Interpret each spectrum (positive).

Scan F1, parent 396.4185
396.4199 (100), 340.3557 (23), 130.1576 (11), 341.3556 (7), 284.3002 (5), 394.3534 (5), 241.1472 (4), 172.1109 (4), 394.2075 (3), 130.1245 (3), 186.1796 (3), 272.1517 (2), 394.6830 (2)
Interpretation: Tentative composition C26H54NO+. A better scan would help confirm this. Observed at 9.8 min.

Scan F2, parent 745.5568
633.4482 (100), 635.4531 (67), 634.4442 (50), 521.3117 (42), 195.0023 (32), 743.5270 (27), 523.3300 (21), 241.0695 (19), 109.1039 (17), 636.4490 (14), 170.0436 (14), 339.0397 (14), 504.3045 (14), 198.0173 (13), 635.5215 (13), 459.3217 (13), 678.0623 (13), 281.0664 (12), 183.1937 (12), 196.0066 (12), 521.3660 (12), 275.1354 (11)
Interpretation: Tentative composition C45H77O8+. A better scan would help confirm this. Observed at 11.2 min.

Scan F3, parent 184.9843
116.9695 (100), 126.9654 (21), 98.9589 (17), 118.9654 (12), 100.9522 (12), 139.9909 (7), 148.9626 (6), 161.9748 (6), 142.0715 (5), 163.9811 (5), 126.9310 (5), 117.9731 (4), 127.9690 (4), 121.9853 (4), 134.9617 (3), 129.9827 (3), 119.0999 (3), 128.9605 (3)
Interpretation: Likely inorganic or metal-containing ion. Confidence 0.80. Observed at 10.5 min.

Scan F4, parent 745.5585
745.5605 (100, precursor), 633.4366 (25, C37H61O8+), 521.2979 (8), 635.4412 (7), 743.5410 (5), 459.3090 (4, C28H43O5+), 681.2937 (3), 634.4436 (3), 289.1768 (3, C18H25O3+), 522.3069 (3), 352.0157 (3), 387.2554 (3, C24H35O4+), 203.1807 (3, C15H23+), 503.2488 (2), 633.3620 (2), 725.8303 (2), 675.9824 (2), 312.1255 (2), 459.3951 (2), 409.1745 (2), 634.4157 (2), 636.4355 (2)
Interpretation: Tentative composition C45H77O8+. A better scan would help confirm this. Confidence 0.77. Observed at 11.2 min.

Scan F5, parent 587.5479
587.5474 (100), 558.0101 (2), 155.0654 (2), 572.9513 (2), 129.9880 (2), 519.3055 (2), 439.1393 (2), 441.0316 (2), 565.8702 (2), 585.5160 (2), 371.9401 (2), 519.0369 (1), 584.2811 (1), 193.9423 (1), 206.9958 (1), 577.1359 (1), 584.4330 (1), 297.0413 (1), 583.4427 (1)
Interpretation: Composition C36H72N2NaO2+; not identified further. This ion alone may not settle the call. Observed at 11.4 min.

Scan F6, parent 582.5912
282.2770 (100, C18H36NO+), 299.3058 (36, C18H39N2O+), 281.2922 (18, C18H37N2+), 283.2777 (13), 538.5344 (6), 580.2104 (5), 299.2672 (5, C17H35N2O2+), 463.9873 (4), 249.1060 (4), 447.2133 (4), 101.0621 (4), 301.3134 (3), 301.1350 (3), 558.0167 (3), 470.9281 (3), 399.0685 (3), 541.4335 (3), 300.3055 (3), 454.8834 (3), 474.3010 (3), 511.1690 (3), 301.1606 (2)
Interpretation: [M+NH4]+ of C36H72N2O2; a weak lead is N-[2-(hexadecanoylamino)ethyl]octadecanamide, CCCCCCCCCCCCCCCCCC(=O)NCCNC(=O)CCCCCCCCCCCCCCC or something close to it. A better scan would help confirm this. Confidence 0.52. Observed at 10.4 min.
Candidates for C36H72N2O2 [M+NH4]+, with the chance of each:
N-[2-(hexadecanoylamino)ethyl]octadecanamide, CCCCCCCCCCCCCCCCCC(=O)NCCNC(=O)CCCCCCCCCCCCCCC 52%
other 48%

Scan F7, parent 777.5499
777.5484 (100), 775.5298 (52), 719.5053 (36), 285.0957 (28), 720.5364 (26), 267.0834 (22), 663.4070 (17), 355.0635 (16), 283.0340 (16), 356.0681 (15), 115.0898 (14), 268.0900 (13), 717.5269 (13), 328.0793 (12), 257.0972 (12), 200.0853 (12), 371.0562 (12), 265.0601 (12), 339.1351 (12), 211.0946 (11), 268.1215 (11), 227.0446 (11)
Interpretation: Losses from the precursor: C2H4O2 to 717.5269. Observed at 9.9 min.

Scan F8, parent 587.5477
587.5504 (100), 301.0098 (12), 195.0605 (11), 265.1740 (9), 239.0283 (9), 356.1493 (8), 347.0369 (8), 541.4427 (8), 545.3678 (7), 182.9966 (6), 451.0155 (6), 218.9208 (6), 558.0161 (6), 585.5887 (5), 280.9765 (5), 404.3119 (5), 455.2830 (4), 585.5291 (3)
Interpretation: Composition C36H72N2NaO2+; not identified further. This ion alone may not settle the call. Observed at 11.4 min.

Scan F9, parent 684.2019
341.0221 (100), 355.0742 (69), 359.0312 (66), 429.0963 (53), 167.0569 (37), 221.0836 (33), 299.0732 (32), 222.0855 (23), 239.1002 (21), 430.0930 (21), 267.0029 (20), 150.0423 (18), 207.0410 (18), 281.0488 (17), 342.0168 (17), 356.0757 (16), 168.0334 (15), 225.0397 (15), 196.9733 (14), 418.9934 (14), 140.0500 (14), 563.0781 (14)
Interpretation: Likely siloxane background ion. A better scan would help confirm this. Confidence 0.93. Observed at 10.8 min.

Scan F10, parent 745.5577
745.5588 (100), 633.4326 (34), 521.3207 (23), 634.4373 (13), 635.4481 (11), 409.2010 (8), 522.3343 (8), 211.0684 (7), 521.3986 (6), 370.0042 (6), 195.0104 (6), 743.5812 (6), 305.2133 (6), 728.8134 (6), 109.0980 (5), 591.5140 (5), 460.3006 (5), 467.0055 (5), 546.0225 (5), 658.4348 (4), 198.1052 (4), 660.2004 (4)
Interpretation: Tentative composition C45H77O8+. A better scan would help confirm this. Observed at 11.2 min.

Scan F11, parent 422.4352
340.3548 (100, C22H46NO+ loss of C6H10), 422.4300 (34, precursor), 341.3650 (28), 340.4190 (11), 240.9669 (7), 190.9213 (7), 125.9641 (6), 115.9680 (6), 285.2979 (6), 284.1076 (5), 194.1920 (5), 217.0241 (5), 226.1838 (5), 163.0156 (4), 233.1619 (4), 420.4211 (4), 299.1758 (4), 341.4158 (4), 115.9589 (4), 404.0488 (4), 297.0598 (3), 270.2840 (3)
Interpretation: Tentative composition C28H56NO+. Confidence 0.89. Observed at 9.9 min.
Candidates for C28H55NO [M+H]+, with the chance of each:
N-cyclohexyldocosanamide, CCCCCCCCCCCCCCCCCCCCCC(=O)NC1CCCCC1 36%
other 64%

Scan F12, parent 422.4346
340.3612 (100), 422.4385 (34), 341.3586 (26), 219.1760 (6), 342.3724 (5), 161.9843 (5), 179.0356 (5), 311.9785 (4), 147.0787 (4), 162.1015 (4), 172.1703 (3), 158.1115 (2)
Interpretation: Tentative composition C28H56NO+. A better scan would help confirm this. Much of the strong signal is not assigned to this ion. Observed at 9.9 min.

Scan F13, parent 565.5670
310.3089 (100, C20H40NO+), 282.2807 (82, C18H36NO+), 309.3304 (16), 311.3113 (13), 562.3369 (10), 281.2927 (8, C18H37N2+), 283.2761 (7, C17H35N2O+), 139.9836 (6), 327.3337 (6, C20H43N2O+), 313.1645 (6), 522.9402 (6), 196.9730 (6), 117.9548 (6), 251.0088 (5), 299.2994 (5), 563.1063 (5), 501.0782 (4), 519.3796 (4), 175.0331 (4), 563.3830 (4), 432.9188 (4), 474.9531 (2)
Interpretation: [M+H]+ of C36H72N2O2; probably N-[2-(hexadecanoylamino)ethyl]octadecanamide, CCCCCCCCCCCCCCCCCC(=O)NCCNC(=O)CCCCCCCCCCCCCCC or a near isomer. Likely class: Fatty Acyls. A better scan would help confirm this. Confidence 0.74. Observed at 11.5 min.
Candidates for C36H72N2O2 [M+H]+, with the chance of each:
N-[2-(hexadecanoylamino)ethyl]octadecanamide, CCCCCCCCCCCCCCCCCC(=O)NCCNC(=O)CCCCCCCCCCCCCCC 74%
other 26%

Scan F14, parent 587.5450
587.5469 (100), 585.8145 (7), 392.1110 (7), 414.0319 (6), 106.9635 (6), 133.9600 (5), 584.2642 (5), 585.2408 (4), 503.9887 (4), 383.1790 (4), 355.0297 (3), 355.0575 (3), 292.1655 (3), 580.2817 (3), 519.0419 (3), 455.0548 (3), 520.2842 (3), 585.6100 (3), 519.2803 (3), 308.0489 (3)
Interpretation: Composition C36H72N2NaO2+; not identified further. This ion alone may not settle the call. Observed at 11.4 min.

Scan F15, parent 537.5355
282.2762 (100, C18H36NO+), 283.2766 (23), 299.3011 (14), 281.2950 (11, C18H37N2+), 336.7996 (5), 341.1616 (4), 318.7950 (3), 469.1964 (3), 282.2143 (3), 284.2754 (3), 299.9235 (2), 434.2503 (2), 117.9741 (2), 262.9231 (2), 355.8174 (2), 535.2873 (2), 410.9975 (2), 455.9829 (2), 190.9749 (2), 461.7816 (2), 467.2672 (2), 278.8704 (2)
Interpretation: [M+H]+ of C34H68N2O2; a weak lead is N-[2-(hexadecanoylamino)ethyl]hexadecanamide, CCCCCCCCCCCCCCCC(=O)NCCNC(=O)CCCCCCCCCCCCCCC or something close to it. Likely class: Fatty Acyls. Confidence 0.59. Observed at 10.4 min.
Candidates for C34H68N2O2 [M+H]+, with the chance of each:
N-[2-(hexadecanoylamino)ethyl]hexadecanamide, CCCCCCCCCCCCCCCC(=O)NCCNC(=O)CCCCCCCCCCCCCCC 59%
other 41%

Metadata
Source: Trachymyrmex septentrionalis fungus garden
Instrument: maXis
Study design: Fungus gardens of the ant Trachymyrmex septentrionalis were extracted and profiled by LC-MS/MS for metabolomics. Samples are numbered fungus garden extracts with no explicit treatment groups, alongside methanol blanks and standard mixes.
Material: fungus garden
Method: C18 UHPLC, maXis Q-TOF ESI
Extract: DCM:MeOH 2:1
Data set: 20180213 NSF FGA metadata MassIVE
Keywords: Fungus-growing Ants, Trachymyrmex septentrionalis
